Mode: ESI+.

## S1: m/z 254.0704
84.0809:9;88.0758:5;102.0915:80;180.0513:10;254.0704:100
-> By mass alone: 102.0915 C5H12NO+, 88.0758 C4H10NO+, 84.0809 C5H10N+. tR 0.7 min.

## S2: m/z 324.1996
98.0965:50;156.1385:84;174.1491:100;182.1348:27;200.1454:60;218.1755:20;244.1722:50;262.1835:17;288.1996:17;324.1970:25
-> By mass alone: 174.1491 C9H20NO2+, 156.1385 C9H18NO+, 98.0965 C6H12N+. tR 0.8 min.

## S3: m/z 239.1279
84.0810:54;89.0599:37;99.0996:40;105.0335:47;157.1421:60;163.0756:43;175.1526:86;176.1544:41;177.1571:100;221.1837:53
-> By mass alone: 89.0599 C4H9O2+, 84.0810 C5H10N+. tR 0.9 min.

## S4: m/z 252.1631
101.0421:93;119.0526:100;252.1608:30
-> Candidate ion formulas, none certain: C11H26NO3S+ 0.72. Top candidate: [M+H]+ of C11H25NO3S. Assuming C11H26NO3S+: main product ions: 119.0526 C5H11OS+, 101.0421 C5H9S+. tR 1.0 min.

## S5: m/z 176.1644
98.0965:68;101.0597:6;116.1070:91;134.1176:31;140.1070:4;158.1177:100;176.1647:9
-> Likely formula C9H21NO2 ([M+H]+, ion C9H22NO2+). (p = 0.93). tR 1.5 min.
Peak assignments: m/z 98.0965 C6H12N+ | m/z 116.1070 C6H14NO+ | m/z 134.1176 C6H16NO2+ | m/z 176.1647 C9H22NO2+ (precursor)

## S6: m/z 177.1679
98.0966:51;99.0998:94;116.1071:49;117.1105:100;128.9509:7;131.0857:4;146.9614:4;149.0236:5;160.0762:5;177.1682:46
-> Ion formula C9H22NO2+; adduct and structure open. What was isolated is the M+1 isotope of that ion. tR 2.0 min.

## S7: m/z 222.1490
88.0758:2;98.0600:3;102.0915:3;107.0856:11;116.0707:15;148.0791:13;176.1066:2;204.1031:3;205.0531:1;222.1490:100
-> Ion formula probably C13H20NO2+. (p = 0.71). tR 2.0 min.
Peak assignments: m/z 88.0758 C4H10NO+ | m/z 98.0600 C5H8NO+ | m/z 102.0915 C5H12NO+ | m/z 107.0856 C8H11+ | m/z 116.0707 C5H10NO2+ | m/z 176.1066 C11H14NO+ | m/z 222.1490 C13H20NO2+ (precursor)

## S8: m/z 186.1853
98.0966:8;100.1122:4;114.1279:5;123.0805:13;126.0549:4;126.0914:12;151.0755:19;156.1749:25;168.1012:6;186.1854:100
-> Likely formula C11H23NO ([M+H]+, ion C11H24NO+). tR 2.6 min.

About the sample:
Source given for the study: environmental samples
MS platform: Q Exactive
Study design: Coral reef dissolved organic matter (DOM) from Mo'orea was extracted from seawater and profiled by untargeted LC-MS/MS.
Method: Q Exactive LC-MS/MS, PPL extract
Setting: coral reef, Mo'orea
Material: seawater DOM (PPL extract)
Title: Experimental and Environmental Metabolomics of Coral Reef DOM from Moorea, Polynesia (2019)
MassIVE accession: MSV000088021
